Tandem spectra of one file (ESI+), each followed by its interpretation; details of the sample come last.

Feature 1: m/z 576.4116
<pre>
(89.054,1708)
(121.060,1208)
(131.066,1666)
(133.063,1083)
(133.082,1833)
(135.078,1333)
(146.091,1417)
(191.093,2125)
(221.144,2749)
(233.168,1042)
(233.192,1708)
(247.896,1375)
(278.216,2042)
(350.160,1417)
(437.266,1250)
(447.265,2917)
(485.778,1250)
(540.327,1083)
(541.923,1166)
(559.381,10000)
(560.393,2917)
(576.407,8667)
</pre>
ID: Ion formula C30H58NO9+; adduct and structure open. This scan alone may not settle the call. Observed at 7.4 min.

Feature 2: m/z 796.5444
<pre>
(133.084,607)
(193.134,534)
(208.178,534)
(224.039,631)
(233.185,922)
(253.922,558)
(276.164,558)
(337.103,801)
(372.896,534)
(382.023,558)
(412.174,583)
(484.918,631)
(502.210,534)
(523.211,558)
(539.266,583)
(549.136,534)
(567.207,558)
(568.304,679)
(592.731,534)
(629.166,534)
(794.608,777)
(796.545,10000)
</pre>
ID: Tentative composition C40H78NO14+. This scan alone may not settle the call. Observed at 7.3 min.

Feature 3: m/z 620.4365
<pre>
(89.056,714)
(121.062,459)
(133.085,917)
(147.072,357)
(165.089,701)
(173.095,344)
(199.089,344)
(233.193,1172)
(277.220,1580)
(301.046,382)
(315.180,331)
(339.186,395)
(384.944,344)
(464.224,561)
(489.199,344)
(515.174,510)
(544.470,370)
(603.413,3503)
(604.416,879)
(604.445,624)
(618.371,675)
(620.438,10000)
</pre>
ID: Tentative composition C32H62NO10+. Observed at 7.4 min.

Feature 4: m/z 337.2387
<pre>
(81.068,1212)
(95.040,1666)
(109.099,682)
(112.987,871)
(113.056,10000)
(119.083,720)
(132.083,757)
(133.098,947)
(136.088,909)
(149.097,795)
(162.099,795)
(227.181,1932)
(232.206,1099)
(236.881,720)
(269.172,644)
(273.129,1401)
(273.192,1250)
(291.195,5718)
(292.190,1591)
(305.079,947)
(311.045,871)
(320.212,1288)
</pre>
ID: Ion formula C20H33O4+; adduct and structure open. This scan alone may not settle the call. Some main peaks are unassigned, so the spectrum may be mixed. Observed at 7.2 min.

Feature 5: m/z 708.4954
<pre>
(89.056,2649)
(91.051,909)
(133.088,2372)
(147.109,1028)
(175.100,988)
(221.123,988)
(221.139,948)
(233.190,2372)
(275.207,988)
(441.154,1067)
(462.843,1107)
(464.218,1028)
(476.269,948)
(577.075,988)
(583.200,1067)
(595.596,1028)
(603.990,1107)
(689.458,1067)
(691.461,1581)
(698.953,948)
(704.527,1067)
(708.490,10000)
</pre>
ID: Tentative composition C36H70NO12+. This scan alone may not settle the call. Observed at 7.3 min.

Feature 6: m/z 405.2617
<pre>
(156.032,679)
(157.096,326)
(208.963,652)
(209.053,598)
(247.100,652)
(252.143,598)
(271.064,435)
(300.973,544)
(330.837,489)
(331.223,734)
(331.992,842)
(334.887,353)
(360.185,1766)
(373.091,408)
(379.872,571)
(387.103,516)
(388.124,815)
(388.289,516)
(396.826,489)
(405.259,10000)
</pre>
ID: Ion formula C22H38NaO5+; adduct and structure open. This ion alone may not settle the call. Observed at 7.3 min.

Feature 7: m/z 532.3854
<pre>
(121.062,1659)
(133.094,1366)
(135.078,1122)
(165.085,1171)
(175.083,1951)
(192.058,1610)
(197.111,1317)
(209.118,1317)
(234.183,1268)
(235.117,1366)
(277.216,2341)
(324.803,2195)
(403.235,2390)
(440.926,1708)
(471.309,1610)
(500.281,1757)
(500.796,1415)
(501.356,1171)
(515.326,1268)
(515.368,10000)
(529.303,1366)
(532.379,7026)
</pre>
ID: Ion formula C28H54NO8+; adduct and structure open. This scan alone may not settle the call. Some main peaks are unassigned, so the spectrum may be mixed. Observed at 7.4 min.

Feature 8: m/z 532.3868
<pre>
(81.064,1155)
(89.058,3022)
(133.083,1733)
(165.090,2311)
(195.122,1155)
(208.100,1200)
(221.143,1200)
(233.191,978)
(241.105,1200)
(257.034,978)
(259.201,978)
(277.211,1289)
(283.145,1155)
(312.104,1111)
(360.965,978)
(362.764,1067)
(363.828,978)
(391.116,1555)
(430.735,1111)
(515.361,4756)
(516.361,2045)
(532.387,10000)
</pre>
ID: Ion formula C28H54NO8+; adduct and structure open. This scan alone may not settle the call. Observed at 7.4 min.

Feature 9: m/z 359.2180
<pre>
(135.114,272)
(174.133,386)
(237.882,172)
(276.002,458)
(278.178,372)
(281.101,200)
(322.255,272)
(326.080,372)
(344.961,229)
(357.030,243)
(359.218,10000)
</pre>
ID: Tentative composition C20H32NaO4+. This scan alone may not settle the call. Observed at 7.2 min.

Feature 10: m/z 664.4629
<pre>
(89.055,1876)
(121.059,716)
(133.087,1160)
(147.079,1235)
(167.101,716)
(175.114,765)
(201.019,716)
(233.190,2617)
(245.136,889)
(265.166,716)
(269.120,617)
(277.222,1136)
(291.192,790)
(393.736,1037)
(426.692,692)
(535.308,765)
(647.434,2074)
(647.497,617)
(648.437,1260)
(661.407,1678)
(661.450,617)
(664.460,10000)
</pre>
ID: Tentative composition C34H66NO11+. This scan alone may not settle the call. Observed at 7.4 min.

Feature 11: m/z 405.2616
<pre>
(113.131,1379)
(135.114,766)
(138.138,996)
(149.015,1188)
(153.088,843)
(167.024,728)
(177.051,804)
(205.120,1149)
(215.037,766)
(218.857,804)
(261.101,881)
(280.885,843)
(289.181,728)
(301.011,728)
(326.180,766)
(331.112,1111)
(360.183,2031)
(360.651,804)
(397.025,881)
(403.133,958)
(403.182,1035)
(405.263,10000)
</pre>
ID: Tentative composition C22H38NaO5+. This ion alone may not settle the call. Observed at 7.4 min.

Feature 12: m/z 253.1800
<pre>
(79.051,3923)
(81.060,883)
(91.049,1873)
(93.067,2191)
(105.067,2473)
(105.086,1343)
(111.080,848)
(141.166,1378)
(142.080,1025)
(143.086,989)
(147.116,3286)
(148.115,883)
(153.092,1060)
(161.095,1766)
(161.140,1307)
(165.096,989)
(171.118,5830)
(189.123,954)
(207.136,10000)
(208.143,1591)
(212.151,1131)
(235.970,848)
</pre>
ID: Ion C15H25O3+, likely [M+H]+ of C15H24O3; structure open. Observed at 7.1 min.
Chance of each structure for C15H24O3 [M+H]+: CCCCCC1=CC(=CC(=O)OCC)CCCO1, p=7%; CCOC(=O)CC1(C)CCCC2C(=O)CCCC21, p=3%; other, p=90%
Assigned peaks: 111.080 C7H11O+; 147.116 C11H15+; 153.092 C9H13O2+; 171.118 C13H15+ (loss of C2H10O3); 207.136 C13H19O2+ (loss of C2H6O)

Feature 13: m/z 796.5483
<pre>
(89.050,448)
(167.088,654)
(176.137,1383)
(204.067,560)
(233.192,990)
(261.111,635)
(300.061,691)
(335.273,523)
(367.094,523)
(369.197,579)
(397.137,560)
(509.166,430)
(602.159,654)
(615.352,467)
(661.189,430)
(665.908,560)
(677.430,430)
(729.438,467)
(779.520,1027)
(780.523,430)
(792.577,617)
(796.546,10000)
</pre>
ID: Tentative composition C40H78NO14+. This scan alone may not settle the call. Observed at 7.3 min.

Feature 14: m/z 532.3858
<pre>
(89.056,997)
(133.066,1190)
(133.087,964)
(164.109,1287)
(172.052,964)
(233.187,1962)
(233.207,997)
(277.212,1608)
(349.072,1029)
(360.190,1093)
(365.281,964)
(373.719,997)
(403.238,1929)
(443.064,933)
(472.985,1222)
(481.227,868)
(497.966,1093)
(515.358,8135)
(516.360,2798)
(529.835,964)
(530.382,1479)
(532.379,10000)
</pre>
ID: Ion formula C28H54NO8+; adduct and structure open. This scan alone may not settle the call. Observed at 7.3 min.

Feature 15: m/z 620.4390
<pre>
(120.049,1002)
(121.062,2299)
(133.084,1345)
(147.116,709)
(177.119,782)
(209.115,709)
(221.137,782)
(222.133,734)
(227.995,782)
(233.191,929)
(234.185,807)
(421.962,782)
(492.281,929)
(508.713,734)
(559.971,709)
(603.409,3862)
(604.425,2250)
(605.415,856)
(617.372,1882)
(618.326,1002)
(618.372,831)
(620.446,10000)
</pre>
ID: Precursor loses NH3 to 603.409. Fragments with one fitting formula: 147.116 C11H15+. Formula: undetermined. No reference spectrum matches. Observed at 7.3 min.

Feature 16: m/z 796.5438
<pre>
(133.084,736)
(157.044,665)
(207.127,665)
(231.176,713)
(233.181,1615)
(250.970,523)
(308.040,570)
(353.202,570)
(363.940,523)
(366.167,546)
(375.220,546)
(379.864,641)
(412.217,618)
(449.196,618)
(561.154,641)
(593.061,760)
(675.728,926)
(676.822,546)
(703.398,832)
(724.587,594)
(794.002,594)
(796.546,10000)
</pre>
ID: Ion formula C40H78NO14+; adduct and structure open. This scan alone may not settle the call. Observed at 7.3 min.

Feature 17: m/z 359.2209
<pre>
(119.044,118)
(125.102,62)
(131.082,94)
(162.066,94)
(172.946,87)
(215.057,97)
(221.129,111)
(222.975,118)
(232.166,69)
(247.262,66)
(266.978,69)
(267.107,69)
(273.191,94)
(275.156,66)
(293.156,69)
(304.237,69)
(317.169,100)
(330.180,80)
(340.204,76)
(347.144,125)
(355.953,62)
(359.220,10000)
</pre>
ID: Tentative composition C20H32NaO4+. This scan alone may not settle the call. Observed at 7.2 min.

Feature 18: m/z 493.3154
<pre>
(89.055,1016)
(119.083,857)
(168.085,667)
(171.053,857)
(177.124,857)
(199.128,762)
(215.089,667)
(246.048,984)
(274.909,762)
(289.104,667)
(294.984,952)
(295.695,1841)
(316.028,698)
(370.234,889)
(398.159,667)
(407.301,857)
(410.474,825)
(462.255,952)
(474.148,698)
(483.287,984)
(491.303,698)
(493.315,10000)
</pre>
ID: Ion formula C26H46NaO7+; adduct and structure open. This ion alone may not settle the call. Observed at 7.3 min.

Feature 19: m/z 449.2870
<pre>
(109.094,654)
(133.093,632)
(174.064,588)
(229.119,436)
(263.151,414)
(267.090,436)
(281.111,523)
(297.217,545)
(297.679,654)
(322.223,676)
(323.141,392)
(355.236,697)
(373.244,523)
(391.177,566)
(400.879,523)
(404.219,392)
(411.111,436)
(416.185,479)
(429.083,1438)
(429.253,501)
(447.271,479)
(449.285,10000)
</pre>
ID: Tentative composition C24H42NaO6+. This ion alone may not settle the call. Observed at 7.4 min.

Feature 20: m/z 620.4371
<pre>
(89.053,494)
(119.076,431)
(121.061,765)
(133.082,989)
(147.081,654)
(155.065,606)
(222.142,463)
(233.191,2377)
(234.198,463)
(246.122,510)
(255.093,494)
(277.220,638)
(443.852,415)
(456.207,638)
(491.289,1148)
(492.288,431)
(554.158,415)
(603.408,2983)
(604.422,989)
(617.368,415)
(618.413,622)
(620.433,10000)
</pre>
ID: Tentative composition C32H62NO10+. Observed at 7.4 min.

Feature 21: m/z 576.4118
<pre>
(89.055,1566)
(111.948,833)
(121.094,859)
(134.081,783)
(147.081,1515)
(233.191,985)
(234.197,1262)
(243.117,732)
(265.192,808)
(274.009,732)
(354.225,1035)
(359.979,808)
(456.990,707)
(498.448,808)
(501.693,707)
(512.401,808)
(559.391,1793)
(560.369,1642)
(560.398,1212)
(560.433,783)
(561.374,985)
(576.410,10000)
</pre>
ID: Tentative composition C30H58NO9+. This scan alone may not settle the call. Observed at 7.4 min.

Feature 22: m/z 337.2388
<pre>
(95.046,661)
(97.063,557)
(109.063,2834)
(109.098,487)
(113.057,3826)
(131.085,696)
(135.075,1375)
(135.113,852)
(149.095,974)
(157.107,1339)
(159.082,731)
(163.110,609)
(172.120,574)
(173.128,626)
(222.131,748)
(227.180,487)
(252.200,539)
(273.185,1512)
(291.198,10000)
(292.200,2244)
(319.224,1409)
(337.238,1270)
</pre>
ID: Ion formula C20H33O4+; adduct and structure open. This scan alone may not settle the call. Observed at 7.2 min.

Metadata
Sample origin: Citrus sinensis
Instrument: maXis 4G
Study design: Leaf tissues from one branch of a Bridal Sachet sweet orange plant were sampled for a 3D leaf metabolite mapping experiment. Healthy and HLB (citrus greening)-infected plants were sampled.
Material: leaf
Extract: ethanol (100%)
Project: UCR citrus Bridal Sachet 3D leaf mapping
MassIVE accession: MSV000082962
